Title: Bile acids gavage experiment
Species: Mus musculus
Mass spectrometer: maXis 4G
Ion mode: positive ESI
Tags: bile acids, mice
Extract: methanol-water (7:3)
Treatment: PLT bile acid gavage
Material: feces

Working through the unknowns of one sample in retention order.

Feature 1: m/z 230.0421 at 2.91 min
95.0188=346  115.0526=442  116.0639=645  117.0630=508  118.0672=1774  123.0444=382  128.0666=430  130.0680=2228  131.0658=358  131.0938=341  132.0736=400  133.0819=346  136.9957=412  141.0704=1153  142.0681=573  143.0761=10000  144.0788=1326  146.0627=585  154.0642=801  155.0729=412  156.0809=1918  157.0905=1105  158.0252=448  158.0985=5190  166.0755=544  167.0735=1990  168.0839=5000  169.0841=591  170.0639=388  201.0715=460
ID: No formula scored well. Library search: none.

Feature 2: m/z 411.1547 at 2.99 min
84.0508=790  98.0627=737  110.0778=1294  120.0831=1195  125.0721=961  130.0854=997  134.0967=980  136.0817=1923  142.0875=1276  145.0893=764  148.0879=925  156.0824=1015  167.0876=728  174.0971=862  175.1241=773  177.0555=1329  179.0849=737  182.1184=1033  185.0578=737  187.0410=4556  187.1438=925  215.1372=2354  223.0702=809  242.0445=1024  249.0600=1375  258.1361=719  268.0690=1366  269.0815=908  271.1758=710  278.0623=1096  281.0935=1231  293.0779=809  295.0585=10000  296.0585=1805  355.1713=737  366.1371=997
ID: Small ions: 142.0875 C7H12NO2+, 134.0967 C9H12N+, 125.0721 C6H9N2O+. No formula scored well. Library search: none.

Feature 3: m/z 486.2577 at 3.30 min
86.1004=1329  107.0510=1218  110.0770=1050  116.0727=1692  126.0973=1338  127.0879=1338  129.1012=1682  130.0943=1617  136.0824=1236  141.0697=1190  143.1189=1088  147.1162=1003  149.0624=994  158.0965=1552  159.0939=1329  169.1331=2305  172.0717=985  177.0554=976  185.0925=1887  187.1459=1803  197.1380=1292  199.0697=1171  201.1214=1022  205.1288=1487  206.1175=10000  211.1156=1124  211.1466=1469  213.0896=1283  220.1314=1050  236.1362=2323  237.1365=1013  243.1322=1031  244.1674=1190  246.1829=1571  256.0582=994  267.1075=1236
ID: Small ions: 158.0965 C11H12N+, 143.1189 C7H15N2O+, 127.0879 C6H11N2O+. No formula scored well. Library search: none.

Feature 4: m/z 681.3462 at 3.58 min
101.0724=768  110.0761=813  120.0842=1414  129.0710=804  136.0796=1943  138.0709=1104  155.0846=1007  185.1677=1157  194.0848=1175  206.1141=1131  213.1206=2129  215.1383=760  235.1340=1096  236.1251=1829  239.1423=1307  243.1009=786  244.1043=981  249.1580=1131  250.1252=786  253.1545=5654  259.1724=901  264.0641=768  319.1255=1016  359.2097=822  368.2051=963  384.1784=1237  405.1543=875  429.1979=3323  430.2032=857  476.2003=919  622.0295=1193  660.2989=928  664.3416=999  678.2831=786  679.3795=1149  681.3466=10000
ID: Small ions: 129.0710 C10H9+, 101.0724 C4H9N2O+. No formula scored well. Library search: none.

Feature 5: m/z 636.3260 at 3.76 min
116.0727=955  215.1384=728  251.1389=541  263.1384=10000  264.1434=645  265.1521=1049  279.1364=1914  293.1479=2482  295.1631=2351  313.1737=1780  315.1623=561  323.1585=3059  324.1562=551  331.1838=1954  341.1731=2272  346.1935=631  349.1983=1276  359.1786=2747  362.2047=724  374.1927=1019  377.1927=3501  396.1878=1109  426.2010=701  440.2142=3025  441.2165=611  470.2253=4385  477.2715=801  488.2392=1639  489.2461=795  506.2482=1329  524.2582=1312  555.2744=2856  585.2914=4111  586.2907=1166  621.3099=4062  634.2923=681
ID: Ranked ion formulas (unconfirmed): C33H51NO9P+ (100% of fragment height). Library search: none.

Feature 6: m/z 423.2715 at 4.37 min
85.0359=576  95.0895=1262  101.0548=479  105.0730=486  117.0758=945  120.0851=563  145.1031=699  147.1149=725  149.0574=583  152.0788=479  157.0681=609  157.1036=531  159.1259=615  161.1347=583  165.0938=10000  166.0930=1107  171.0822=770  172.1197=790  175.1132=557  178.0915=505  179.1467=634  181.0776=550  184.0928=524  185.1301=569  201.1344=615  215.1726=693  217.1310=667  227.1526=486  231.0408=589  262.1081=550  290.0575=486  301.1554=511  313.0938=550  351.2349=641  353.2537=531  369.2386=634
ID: Best ion formula, uncertain: C24H39O6+. This spectrum alone may not be enough to confirm it. Some main peaks are unassigned, so the spectrum may be mixed.

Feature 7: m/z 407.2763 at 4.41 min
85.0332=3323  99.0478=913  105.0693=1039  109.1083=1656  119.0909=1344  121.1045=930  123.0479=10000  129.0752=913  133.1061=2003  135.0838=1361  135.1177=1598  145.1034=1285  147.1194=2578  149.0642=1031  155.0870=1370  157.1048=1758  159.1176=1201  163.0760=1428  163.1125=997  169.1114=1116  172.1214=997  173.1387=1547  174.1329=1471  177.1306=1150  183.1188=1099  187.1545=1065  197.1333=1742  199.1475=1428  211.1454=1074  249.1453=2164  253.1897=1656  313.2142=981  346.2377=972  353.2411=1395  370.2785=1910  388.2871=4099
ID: Best ion formula, uncertain: C24H39O5+. Some main peaks are unassigned, so the spectrum may be mixed.

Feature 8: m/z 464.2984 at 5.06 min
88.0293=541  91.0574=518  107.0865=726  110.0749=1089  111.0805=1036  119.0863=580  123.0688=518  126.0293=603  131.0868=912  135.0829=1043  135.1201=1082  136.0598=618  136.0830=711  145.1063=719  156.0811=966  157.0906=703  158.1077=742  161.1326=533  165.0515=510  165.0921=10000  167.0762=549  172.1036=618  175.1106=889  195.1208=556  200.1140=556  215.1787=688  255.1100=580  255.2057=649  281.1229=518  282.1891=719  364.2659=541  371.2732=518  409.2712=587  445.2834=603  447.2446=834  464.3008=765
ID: Best ion formula, uncertain: C26H42NO6+.
Peaks:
464.3008 C26H42NO6+ (precursor)
364.2659 C25H34NO+ loss of CH8O5
215.1787 C16H23+
175.1106 C12H15O+
165.0921 C10H13O2+
161.1326 C12H17+
156.0811 C11H10N+
136.0598 C4H10NO4+
131.0868 C10H11+
119.0863 C9H11+
111.0805 C7H11O+
107.0865 C8H11+

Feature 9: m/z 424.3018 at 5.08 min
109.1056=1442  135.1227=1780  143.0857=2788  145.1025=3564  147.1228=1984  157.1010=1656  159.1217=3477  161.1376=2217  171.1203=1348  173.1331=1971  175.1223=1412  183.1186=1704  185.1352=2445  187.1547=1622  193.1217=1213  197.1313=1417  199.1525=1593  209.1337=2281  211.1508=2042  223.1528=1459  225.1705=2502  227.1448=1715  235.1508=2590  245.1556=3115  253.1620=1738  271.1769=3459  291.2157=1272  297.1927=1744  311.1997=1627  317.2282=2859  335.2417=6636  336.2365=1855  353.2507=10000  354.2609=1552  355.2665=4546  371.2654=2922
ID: Ion formula C24H42NO5+; adduct and structure open.

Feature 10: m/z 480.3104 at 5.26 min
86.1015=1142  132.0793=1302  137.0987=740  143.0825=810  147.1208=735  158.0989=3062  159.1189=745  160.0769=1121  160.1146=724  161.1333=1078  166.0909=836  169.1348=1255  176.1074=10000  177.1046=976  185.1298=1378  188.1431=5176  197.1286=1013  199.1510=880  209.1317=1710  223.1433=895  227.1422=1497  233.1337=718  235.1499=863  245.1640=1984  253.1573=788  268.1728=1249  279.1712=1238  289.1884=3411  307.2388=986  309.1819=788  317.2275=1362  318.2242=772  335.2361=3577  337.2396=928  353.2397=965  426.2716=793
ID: Tentatively CSCCNC(=O)CCC(C)C1CCC2C3C(=O)CC4CC(O)CCC4(C)C3CC(O)C12C (C27H45NO4S, [M+H]+). Class: Steroids and steroid derivatives. This scan alone may not settle the call.
Peaks:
426.2716 C23H40NO4S+ loss of C4H6
335.2361 C24H31O+ loss of C3H15NO3S
318.2242 C20H32NS+ loss of C7H14O4
268.1728 C15H26NOS+
253.1573 C18H21O+
233.1337 C18H17+
227.1422 C16H19O+
209.1317 C16H17+
199.1510 C12H23S+
188.1431 C13H18N+
176.1074 C11H14NO+
166.0909 C6H16NO2S+
161.1333 C12H17+
160.1146 C8H18NS+
160.0769 C10H10NO+
158.0989 C8H16NS+
147.1208 C8H19S+
Chance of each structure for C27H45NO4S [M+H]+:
CSCCNC(=O)CCC(C)C1CCC2C3C(=O)CC4CC(O)CCC4(C)C3CC(O)C12C: 0.70
other: 0.30

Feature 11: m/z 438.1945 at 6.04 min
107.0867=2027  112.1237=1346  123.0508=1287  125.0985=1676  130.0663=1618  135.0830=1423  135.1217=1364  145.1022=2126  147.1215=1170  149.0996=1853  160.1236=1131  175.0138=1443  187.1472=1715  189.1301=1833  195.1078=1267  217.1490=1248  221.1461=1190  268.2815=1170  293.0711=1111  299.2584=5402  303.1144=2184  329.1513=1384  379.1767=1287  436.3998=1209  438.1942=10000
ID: Best ion formula, uncertain: C24H30NaO6+. The selected precursor is its M+1 isotope peak.

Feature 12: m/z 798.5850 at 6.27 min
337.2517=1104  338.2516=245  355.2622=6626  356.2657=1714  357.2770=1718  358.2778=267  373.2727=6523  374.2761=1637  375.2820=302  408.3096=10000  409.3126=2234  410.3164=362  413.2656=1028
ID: Best ion formula, uncertain: C48H80NO8+. Another ion of the same compound would help confirm this.
Peaks:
408.3096 C24H42NO4+
373.2727 C24H37O3+
357.2770 C24H37O2+
355.2622 C24H35O2+
337.2517 C24H33O+

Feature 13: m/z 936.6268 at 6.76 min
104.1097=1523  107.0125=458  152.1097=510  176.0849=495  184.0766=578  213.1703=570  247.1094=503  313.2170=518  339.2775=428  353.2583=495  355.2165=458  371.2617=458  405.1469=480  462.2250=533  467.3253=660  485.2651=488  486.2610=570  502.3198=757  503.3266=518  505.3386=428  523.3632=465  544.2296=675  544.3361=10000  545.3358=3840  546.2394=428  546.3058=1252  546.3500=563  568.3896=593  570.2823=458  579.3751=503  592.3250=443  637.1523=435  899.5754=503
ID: Best ion formula, uncertain: C52H91NO11P+.
Peaks:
592.3250 C28H51NO10P+
570.2823 C28H45NO9P+
544.2296 C25H39NO10P+
523.3632 C30H51O7+
247.1094 C11H20O4P+
184.0766 C12H10NO+

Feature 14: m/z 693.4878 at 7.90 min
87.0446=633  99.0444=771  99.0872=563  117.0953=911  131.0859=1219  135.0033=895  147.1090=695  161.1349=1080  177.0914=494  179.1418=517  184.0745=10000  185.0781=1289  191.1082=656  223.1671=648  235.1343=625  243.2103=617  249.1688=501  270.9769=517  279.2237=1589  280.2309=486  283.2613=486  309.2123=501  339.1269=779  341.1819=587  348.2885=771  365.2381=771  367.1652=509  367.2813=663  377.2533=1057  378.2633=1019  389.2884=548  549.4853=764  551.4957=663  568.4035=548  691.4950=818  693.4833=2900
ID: Small ions: 131.0859 C10H11+, 87.0446 C4H7O2+. No formula scored well. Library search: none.

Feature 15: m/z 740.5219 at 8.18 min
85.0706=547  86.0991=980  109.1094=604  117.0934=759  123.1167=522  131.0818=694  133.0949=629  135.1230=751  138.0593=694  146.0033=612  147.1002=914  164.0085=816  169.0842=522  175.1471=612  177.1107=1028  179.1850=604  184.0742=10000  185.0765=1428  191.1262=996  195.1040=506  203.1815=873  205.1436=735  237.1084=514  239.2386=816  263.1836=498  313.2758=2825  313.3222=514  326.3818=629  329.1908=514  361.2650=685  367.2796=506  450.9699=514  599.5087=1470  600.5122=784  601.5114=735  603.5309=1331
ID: Best ion formula, uncertain: C41H75NO8P+.
Peaks:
600.5122 C35H71NO4P+ loss of C6H4O4
599.5087 C39H67O4+ loss of C2H8NO4P
313.2758 C19H37O3+
263.1836 C13H27O5+
239.2386 C16H31O+
205.1436 C10H21O4+
184.0742 C5H15NO4P+
175.1471 C13H19+
123.1167 C9H15+

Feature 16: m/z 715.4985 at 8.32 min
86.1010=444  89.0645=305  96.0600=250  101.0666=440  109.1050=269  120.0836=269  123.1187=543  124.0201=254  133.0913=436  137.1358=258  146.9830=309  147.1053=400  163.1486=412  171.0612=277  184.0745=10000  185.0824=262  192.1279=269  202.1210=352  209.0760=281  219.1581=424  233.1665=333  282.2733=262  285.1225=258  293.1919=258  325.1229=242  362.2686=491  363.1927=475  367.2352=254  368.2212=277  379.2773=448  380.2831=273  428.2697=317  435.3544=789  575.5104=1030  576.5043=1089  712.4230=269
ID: Likely formula C38H68NO8P ([M+NH4]+, ion C38H72N2O8P+).
Peaks:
362.2686 C22H36NO3+
219.1581 C11H23O4+
163.1486 C12H19+
